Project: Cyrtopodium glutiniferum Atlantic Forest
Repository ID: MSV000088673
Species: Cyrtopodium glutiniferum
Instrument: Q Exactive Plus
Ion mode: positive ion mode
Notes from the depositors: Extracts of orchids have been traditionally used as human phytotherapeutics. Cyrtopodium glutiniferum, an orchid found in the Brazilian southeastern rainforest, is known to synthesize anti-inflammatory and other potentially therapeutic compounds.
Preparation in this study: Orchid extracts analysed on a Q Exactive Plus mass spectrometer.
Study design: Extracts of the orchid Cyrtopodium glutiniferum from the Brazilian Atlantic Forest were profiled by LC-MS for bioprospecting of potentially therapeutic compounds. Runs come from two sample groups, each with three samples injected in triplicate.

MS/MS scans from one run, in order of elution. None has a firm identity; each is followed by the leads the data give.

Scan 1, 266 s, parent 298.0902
Main peaks, > 15 %: 87.045 [C4H7O2+],107.050 [C7H7O+],130.939,152.057,187.001,194.082 [C10H12NO3+],222.077 [C11H12NO4+],239.104,258.099 [C11H16NO6+],264.087,281.027,298.091 [C11H17NNaO7+ precursor]
Other peaks, ≤ 15 %: 57.071 [C4H9+],59.050 [C3H7O+],70.066 [C4H8N+],85.029 [C4H5O2+],114.962,119.071 [C5H11O3+],137.060 [C8H9O2+],154.086 [C8H12NO2+],156.027 [C4H7NNaO4+],160.076 [C10H10NO+],167.071 [C9H11O3+],178.086 [C10H12NO2+],221.092,236.093,246.076,281.151
Annotation: C11H17NNaO7+; most likely C11H17NO7 as [M+Na]+. No structure assigned. This ion alone may not settle the call.

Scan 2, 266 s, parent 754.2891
Main peaks, > 15 %: 84.045 [C4H6NO+],126.056 [C6H8NO2+],138.055 [C7H8NO2+],144.066 [C6H10NO3+],168.066 [C8H10NO3+],186.077 [C8H12NO4+],276.109 [C11H18NO7+],479.189 [C19H31N2O12+]
Other peaks, ≤ 15 %: 96.045 [C5H6NO+],98.061 [C5H8NO+],139.059,204.087,277.112,294.119,480.192
Annotation: [M+H-H2O]+ of C30H49N3O20; a weak lead is CC(=O)NC1C(OC2C(CO)OC(O)C(NC(C)=O)C2OC(C)C(=O)O)OC(CO)C(OC2OC(CO)C(O)C(OC(C)C(=O)O)C2NC(C)=O)C1O or something close to it. Class: Organooxygen compounds.
Ranked candidates for C30H49N3O20 [M+H-H2O]+: CC(=O)NC1C(OC2C(CO)OC(O)C(NC(C)=O)C2OC(C)C(=O)O)OC(CO)C(OC2OC(CO)C(O)C(OC(C)C(=O)O)C2NC(C)=O)C1O, p=17% | something else, p=83%

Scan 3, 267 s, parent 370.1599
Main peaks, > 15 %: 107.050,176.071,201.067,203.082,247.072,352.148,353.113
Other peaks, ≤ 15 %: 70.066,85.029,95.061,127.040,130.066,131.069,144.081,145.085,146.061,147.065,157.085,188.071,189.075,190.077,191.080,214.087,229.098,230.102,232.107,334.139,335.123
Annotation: Small ions: 144.081 C10H10N+, 130.066 C9H8N+, 127.040 C6H7O3+, 107.050 C7H7O+, 95.061 C5H7N2+, 85.029 C4H5O2+.

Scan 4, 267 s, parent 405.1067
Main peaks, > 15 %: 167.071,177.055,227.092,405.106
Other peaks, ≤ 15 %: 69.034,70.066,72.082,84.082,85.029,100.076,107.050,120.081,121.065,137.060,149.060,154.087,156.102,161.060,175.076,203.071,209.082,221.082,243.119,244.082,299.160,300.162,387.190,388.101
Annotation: Small ions: 121.065 C8H9O+, 107.050 C7H7O+, 85.029 C4H5O2+, 72.082 C4H10N+, 70.066 C4H8N+, 69.034 C4H5O+.

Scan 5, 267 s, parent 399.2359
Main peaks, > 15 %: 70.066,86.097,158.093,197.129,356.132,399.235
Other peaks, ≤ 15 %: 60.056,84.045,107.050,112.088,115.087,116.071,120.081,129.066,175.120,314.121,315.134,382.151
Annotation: Ion formula C17H31N6O5+; adduct and structure open.

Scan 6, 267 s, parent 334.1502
Main peaks, > 15 %: 84.082 [C5H10N+],107.050 [C7H7O+],137.060 [C8H9O2+],154.087 [C8H12NO2+],172.098 [C8H14NO3+],188.071 [C11H10NO2+],216.066 [C12H10NO3+],234.077 [C12H12NO4+]
Other peaks, ≤ 15 %: 85.029 [C4H5O2+],86.097 [C5H12N+],97.029 [C5H5O2+],109.065 [C7H9O+],126.092 [C7H12NO+],138.064,155.071 [C8H11O3+],160.076 [C10H10NO+],187.087,317.116
Annotation: C14H24NO8+; most likely C14H23NO8 as [M+H]+. No structure assigned.

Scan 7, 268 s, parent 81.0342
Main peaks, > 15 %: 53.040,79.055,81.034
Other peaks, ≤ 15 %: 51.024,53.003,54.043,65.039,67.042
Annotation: Mass differences fit CO to 53.040.

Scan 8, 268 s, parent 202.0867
Main peaks, > 15 %: 126.056 [C6H8NO2+],156.102,202.087 [C12H12NO2+ precursor]
Other peaks, ≤ 15 %: 60.082,70.066 [C4H8N+],80.050 [C5H6N+],83.050 [C5H7O+],86.061 [C4H8NO+],86.097,87.045 [C4H7O2+],97.029 [C5H5O2+],101.060,107.050 [C7H7O+],108.045 [C6H6NO+],110.097,112.076,125.024,127.059,138.092,142.087,143.073,156.139,157.105,160.076 [C10H10NO+],176.071 [C10H10NO2+],184.100,184.133
Annotation: C12H12NO2+; most likely C12H11NO2 as [M+H]+. No structure assigned.
